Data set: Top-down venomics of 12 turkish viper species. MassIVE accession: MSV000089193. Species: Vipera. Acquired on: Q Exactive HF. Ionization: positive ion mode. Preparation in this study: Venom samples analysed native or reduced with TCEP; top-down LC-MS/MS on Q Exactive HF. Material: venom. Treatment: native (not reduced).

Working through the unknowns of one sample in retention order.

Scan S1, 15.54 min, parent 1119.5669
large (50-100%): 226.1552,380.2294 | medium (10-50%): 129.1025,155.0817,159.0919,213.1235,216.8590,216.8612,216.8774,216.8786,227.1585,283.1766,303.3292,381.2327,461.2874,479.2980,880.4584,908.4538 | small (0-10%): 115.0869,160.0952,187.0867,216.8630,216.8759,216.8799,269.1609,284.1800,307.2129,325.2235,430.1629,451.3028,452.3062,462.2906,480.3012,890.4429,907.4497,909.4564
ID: Fragments with one fitting formula: 159.0919 C10H11N2+, 155.0817 C7H11N2O2+, 129.1025 C6H13N2O+, 115.0869 C5H11N2O+.

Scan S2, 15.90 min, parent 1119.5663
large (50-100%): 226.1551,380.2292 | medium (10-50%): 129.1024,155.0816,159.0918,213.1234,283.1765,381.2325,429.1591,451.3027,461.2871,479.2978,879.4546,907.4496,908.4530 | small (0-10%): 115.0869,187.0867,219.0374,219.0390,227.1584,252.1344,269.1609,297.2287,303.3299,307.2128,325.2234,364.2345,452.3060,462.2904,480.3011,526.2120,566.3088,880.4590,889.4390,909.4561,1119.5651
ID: Fragments with one fitting formula: 159.0918 C10H11N2+, 155.0816 C7H11N2O2+, 129.1024 C6H13N2O+, 115.0869 C5H11N2O+.

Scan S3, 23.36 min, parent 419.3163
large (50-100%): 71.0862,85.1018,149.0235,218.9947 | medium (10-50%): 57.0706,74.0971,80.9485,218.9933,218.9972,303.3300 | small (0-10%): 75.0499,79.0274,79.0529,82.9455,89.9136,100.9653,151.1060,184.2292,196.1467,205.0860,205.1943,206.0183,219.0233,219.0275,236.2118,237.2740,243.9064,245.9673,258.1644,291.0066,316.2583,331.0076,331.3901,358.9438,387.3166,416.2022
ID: C26H43O4+; most likely C26H42O4 as [M+H]+. No structure assigned. (p = 0.87).
Annotated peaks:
- 205.0860 C12H13O3+
- 149.0235 C8H5O3+
- 85.1018 C6H13+
- 71.0862 C5H11+
- 57.0706 C4H9+
Structure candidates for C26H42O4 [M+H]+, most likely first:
- 0.34 Maxacalcitol, C=C1C(=CC=C2CCCC3(C)C2CCC3C(C)OCCC(C)(C)O)CC(O)CC1O
- 0.08 Diisononyl phthalate, CC(C)CCCCCCOC(=O)c1ccccc1C(=O)OCCCCCCC(C)C
- 0.05 Octyl decyl phthalate, CCCCCCCCCCOC(=O)c1ccccc1C(=O)OCCCCCCCC
- 0.53 something else

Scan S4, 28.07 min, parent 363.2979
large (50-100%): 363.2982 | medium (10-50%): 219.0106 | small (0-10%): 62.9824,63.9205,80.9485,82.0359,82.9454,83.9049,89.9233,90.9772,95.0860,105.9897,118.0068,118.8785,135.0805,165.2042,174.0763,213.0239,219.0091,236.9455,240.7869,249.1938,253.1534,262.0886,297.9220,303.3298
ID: Fragments with one fitting formula: 135.0805 C9H11O+, 95.0860 C7H11+.

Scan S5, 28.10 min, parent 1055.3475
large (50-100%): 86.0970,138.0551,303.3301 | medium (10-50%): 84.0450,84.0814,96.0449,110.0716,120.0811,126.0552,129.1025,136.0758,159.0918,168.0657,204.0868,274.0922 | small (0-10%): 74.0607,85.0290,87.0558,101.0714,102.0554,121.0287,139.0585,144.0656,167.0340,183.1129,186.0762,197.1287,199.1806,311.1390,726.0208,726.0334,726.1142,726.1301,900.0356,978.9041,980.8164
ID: Fragments with one fitting formula: 168.0657 C8H10NO3+, 159.0918 C10H11N2+, 144.0656 C6H10NO3+, 138.0551 C7H8NO2+, 136.0758 C8H10NO+, 129.1025 C6H13N2O+, 126.0552 C6H8NO2+, 120.0811 C8H10N+, 110.0716 C5H8N3+, 102.0554 C4H8NO2+, 101.0714 C4H9N2O+, 96.0449 C5H6NO+, 87.0558 C3H7N2O+, 86.0970 C5H12N+, 85.0290 C4H5O2+, 84.0814 C5H10N+, 84.0450 C4H6NO+, 74.0607 C3H8NO+.

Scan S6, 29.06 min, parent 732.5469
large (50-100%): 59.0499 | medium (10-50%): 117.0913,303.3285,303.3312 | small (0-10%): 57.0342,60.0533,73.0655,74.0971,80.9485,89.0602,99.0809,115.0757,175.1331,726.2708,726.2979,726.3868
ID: Likely PPG (12), CC(O)COC(C)COC(C)COC(C)COC(C)COC(C)COC(C)COC(C)COC(C)COC(C)COC(C)COC(C)CO (C36H74O13, [M+NH4]+). (p = 0.90).
Annotated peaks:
- 175.1331 C9H19O3+
- 117.0913 C6H13O2+
- 89.0602 C4H9O2+ (piece *COC(C)CO)
- 59.0499 C3H7O+
- 57.0342 C3H5O+
Structure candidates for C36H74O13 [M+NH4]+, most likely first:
- 0.90 PPG (12), CC(O)COC(C)COC(C)COC(C)COC(C)COC(C)COC(C)COC(C)COC(C)COC(C)COC(C)COC(C)CO
- 0.10 something else

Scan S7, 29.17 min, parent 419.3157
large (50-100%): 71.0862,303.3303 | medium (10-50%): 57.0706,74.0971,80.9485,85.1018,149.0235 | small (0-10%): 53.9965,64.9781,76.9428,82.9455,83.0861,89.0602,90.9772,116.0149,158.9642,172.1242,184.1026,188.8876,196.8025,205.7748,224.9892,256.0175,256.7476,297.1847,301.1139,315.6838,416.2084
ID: C26H43O4+; most likely C26H42O4 as [M+H]+. No structure assigned. Class: Benzene and substituted derivatives. (p = 0.98).
Annotated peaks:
- 149.0235 C8H5O3+
- 85.1018 C6H13+
- 71.0862 C5H11+
- 57.0706 C4H9+
Structure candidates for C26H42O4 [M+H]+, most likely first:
- 0.25 Diisononyl phthalate, CC(C)CCCCCCOC(=O)c1ccccc1C(=O)OCCCCCCC(C)C
- 0.18 Maxacalcitol, C=C1C(=CC=C2CCCC3(C)C2CCC3C(C)OCCC(C)(C)O)CC(O)CC1O
- 0.07 Bis(3,5,5-trimethylhexyl) phthalate, CC(CCOC(=O)c1ccccc1C(=O)OCCC(C)CC(C)(C)C)CC(C)(C)C
- 0.05 CC(C)CCCCCCCOC(=O)c1ccccc1C(=O)OCCCCCC(C)C
- 0.03 bis(3,3,5-trimethylhexyl) benzene-1,2-dicarboxylate, CC(C)CC(C)(C)CCOC(=O)c1ccccc1C(=O)OCCC(C)(C)CC(C)C
- 0.42 something else

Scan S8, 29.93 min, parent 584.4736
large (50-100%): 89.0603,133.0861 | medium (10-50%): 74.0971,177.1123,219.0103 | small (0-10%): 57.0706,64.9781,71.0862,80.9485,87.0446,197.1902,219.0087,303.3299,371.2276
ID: [M+NH4]+ of C30H62O9; a weak lead is CCCCCCCCCCCCCCOCCOCCOCCOCCOCCOCCOCCOCCO or something close to it. Class: Organooxygen compounds. (p = 0.56).
Annotated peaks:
- 197.1902 C13H25O+
- 177.1123 C8H17O4+
- 133.0861 C6H13O3+
- 89.0603 C4H9O2+
Structure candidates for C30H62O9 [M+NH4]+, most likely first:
- 0.56 CCCCCCCCCCCCCCOCCOCCOCCOCCOCCOCCOCCOCCO
- 0.44 something else
